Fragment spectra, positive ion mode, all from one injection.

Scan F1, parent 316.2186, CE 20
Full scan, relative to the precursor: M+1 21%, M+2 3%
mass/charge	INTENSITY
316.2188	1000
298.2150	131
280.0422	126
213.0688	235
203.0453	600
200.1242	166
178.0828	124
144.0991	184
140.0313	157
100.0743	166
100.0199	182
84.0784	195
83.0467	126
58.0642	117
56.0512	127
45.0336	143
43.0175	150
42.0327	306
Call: Fragments with one fitting formula: 58.0642 C3H8N+, 45.0336 C2H5O+, 43.0175 C2H3O+, 42.0327 C2H4N+. No formula scored well. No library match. Elutes at 5.2 min.

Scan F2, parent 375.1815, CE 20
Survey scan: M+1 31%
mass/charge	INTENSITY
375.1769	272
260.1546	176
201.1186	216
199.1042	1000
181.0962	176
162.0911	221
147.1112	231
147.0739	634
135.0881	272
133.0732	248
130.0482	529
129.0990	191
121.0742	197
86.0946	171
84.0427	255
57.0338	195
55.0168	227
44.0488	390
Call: Fragments with one fitting formula: 147.0739 C5H11N2O3+, 86.0946 C5H12N+, 57.0338 C3H5O+, 55.0168 C3H3O+, 44.0488 C2H6N+. No formula scored well. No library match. Elutes at 5.2 min.

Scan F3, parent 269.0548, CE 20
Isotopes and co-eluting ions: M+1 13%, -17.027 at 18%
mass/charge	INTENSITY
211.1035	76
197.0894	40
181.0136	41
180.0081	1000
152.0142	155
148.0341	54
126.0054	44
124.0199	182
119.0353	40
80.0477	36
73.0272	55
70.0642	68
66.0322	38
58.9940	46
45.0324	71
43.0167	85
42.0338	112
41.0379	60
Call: Fragments with one fitting formula: 73.0272 C3H5O2+, 70.0642 C4H8N+, 45.0324 C2H5O+, 43.0167 C2H3O+, 42.0338 C2H4N+, 41.0379 C3H5+. Tentative formulas, best first: C9H12F3N2O2S+ (score 0.20, explains 92%). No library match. Elutes at 5.2 min.

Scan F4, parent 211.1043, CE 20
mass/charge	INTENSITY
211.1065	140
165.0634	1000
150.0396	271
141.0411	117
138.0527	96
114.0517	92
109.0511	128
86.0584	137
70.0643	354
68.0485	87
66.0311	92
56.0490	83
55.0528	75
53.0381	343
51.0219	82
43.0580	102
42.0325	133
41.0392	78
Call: Tentative composition C10H15N2O3+. The call may need more than this one scan. Estimated probability 0.56. Elutes at 5.2 min.
Candidates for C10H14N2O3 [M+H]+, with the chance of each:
  0.20 Cyclic-Pro-hyp, O=C1C2CC(O)CN2C(=O)C2CCCN12
  0.03 C=CCC1C(=O)N2CCCC2C(=O)N1O
  0.77 none of these
Assigned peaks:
  m/z 41.0392 C3H5+
  m/z 42.0325 C2H4N+
  m/z 51.0219 C4H3+
  m/z 53.0381 C4H5+
  m/z 55.0528 C4H7+
  m/z 56.0490 C3H6N+
  m/z 68.0485 C4H6N+
  m/z 70.0643 C4H8N+
  m/z 86.0584 C4H8NO+
  m/z 138.0527 C7H8NO2+ loss of C3H7NO
  m/z 165.0634 C8H9N2O2+ loss of C2H6O
  m/z 211.1065 C10H15N2O3+ (precursor)

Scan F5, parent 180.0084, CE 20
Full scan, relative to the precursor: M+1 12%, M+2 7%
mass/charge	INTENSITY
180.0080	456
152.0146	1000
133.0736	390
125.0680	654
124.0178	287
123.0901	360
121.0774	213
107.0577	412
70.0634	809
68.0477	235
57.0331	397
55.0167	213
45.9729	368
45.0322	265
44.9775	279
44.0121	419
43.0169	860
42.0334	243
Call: Losses from the precursor: CO to 152.0146. Fragments with one fitting formula: 55.0167 C3H3O+, 43.0169 C2H3O+, 42.0334 C2H4N+. No formula scored well. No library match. Elutes at 5.2 min.

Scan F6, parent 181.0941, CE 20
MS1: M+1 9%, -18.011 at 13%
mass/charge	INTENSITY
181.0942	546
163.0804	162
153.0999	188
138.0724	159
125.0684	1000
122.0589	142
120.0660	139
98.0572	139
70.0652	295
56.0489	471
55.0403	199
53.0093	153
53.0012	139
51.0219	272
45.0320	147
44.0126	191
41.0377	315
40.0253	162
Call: Tentative composition C9H13N2O2+. A better scan would help confirm this. Estimated probability 0.89. Elutes at 5.2 min.
Assigned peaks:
  m/z 41.0377 C3H5+
  m/z 44.0126 CH2NO+
  m/z 45.0320 C2H5O+
  m/z 51.0219 C4H3+
  m/z 53.0012 C3HO+
  m/z 56.0489 C3H6N+
  m/z 70.0652 C4H8N+
  m/z 122.0589 C7H8NO+ loss of C2H5NO
  m/z 125.0684 C6H9N2O+ loss of C3H4O
  m/z 153.0999 C8H13N2O+ loss of CO
  m/z 181.0942 C9H13N2O2+ (precursor)

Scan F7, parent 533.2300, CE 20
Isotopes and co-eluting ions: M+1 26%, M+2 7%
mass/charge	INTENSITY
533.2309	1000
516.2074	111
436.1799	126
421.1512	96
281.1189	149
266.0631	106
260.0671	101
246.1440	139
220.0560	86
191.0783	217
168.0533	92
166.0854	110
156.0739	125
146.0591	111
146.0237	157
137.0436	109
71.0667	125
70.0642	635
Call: Losses from the precursor: NH3 to 516.2074. Fragments with one fitting formula: 70.0642 C4H8N+. No formula scored well. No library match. Elutes at 5.2 min.

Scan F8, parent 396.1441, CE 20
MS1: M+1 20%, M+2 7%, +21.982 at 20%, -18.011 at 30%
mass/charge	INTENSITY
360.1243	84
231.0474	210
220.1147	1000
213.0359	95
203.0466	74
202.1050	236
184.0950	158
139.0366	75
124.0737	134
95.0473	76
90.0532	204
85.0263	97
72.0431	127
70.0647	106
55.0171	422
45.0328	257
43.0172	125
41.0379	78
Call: Tentative composition C15H26NO11+. A better scan would help confirm this. Estimated probability 0.78. Elutes at 5.2 min.
Assigned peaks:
  m/z 41.0379 C3H5+
  m/z 43.0172 C2H3O+
  m/z 45.0328 C2H5O+
  m/z 55.0171 C3H3O+
  m/z 70.0647 C4H8N+
  m/z 72.0431 C3H6NO+
  m/z 85.0263 C4H5O2+
  m/z 90.0532 C3H8NO2+
  m/z 95.0473 C6H7O+
  m/z 124.0737 C7H10NO+
  m/z 139.0366 C7H7O3+
  m/z 184.0950 C9H14NO3+
  m/z 202.1050 C9H16NO4+
  m/z 213.0359 C9H9O6+
  m/z 220.1147 C9H18NO5+
  m/z 231.0474 C9H11O7+
  m/z 360.1243 C15H22NO9+ loss of 2 H2O

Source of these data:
Sample origin: Homo sapiens
Mass spectrometer: Bruker TIMS tof MS
Material: urine
Extract: untreated raw urine
Sample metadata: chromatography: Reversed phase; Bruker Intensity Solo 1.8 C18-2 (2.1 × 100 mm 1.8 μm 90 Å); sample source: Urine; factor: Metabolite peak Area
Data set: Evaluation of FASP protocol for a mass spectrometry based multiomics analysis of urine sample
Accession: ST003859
